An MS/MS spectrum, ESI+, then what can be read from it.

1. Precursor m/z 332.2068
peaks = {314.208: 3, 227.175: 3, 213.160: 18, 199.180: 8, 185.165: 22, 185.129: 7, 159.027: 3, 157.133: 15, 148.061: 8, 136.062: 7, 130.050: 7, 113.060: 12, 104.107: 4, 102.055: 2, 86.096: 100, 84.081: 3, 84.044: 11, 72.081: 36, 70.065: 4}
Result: Ion formula probably C16H30NO6+. This scan alone may not settle the call. Confidence 0.69. Eluted at 42 s.
Assigned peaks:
- m/z 72.081 C4H10N+
- m/z 84.044 C4H6NO+
- m/z 86.096 C5H12N+
- m/z 113.060 C6H9O2+
- m/z 130.050 C5H8NO3+
- m/z 148.061 C5H10NO4+ (C11H20O2 lost)

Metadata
Organism: Mus musculus
Acquired on: Q Exactive
Preparation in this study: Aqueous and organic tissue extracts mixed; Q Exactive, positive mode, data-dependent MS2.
Run details: extract: aqueous and organic extracts mixed; material: oesophagus tissue; method: Q Exactive, positive mode, ddMS2
Study: Mice GIMap Oesophagus Positive
